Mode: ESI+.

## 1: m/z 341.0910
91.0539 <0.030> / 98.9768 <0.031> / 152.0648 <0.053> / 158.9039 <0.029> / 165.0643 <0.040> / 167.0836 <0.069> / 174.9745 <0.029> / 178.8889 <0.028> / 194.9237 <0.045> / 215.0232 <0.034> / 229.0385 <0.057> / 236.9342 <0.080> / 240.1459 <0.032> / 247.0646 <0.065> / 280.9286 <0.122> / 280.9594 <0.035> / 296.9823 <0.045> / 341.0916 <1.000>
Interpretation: Tentative composition C19H18O4P+. This scan alone may not settle the call. It comes off at 0.2 min.

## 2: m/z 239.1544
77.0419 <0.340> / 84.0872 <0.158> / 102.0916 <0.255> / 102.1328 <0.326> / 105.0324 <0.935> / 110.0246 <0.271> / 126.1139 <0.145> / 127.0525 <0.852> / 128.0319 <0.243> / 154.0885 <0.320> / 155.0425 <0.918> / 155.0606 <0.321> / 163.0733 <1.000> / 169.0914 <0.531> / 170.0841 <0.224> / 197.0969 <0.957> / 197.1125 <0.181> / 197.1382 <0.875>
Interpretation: Fragments with one fitting formula: 102.0916 C5H12NO+. It comes off at 0.3 min.

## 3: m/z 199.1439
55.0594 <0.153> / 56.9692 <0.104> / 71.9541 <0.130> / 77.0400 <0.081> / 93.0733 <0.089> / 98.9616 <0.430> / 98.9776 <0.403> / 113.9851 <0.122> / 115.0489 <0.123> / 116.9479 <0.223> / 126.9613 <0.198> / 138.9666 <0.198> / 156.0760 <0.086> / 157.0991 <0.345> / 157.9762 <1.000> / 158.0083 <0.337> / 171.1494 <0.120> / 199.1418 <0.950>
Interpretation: Mass differences fit CO to 171.1494. Fragments with one fitting formula: 171.1494 C9H19N2O+, 115.0489 C4H7N2O2+. It comes off at 0.5 min.

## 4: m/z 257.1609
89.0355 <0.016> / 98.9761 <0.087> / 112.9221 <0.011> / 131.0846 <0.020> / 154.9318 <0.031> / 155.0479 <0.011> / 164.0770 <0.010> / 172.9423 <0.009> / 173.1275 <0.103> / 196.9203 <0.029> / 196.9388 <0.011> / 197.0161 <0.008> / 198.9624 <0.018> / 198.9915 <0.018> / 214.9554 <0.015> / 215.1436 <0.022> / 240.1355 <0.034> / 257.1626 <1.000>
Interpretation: Tentative composition C14H22N2NaO+. Another ion of the same compound would help confirm this. It comes off at 0.8 min.

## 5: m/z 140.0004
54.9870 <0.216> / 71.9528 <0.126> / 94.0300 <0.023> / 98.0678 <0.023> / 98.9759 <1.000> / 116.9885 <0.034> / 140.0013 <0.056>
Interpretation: Reads as inorganic or metal-containing ion. It comes off at 1.5 min.

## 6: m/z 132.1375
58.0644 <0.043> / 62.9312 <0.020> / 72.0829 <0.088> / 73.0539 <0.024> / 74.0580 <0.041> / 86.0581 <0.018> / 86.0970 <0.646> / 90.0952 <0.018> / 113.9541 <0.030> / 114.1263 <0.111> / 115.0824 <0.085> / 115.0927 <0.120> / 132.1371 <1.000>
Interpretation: Ion C7H18NO+, likely [M+H]+ of C7H17NO; structure open. Class: Organonitrogen compounds. It comes off at 1.5 min.
Fragment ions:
  132.1371: C7H18NO+ (precursor)
  114.1263: C7H16N+ loss of H2O
  86.0970: C5H12N+ loss of C2H6O
  58.0644: C3H8N+ loss of C4H10O

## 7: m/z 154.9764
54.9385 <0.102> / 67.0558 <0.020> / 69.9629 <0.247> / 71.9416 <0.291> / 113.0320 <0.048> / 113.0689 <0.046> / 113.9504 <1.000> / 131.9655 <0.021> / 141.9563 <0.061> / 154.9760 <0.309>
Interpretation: Reads as inorganic or metal-containing ion. It comes off at 1.5 min.

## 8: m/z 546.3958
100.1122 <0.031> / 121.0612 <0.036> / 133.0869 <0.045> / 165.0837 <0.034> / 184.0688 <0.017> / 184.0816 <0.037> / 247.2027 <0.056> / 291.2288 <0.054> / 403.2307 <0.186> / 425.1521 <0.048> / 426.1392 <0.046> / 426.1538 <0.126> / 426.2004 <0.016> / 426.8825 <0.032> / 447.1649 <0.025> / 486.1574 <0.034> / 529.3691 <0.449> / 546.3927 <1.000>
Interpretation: Mass differences fit NH3 to 529.3691. Fragments with one fitting formula: 100.1122 C6H14N+. It comes off at 1.5 min.

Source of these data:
Sample origin: Homo sapiens
Run details: material: plasma
Data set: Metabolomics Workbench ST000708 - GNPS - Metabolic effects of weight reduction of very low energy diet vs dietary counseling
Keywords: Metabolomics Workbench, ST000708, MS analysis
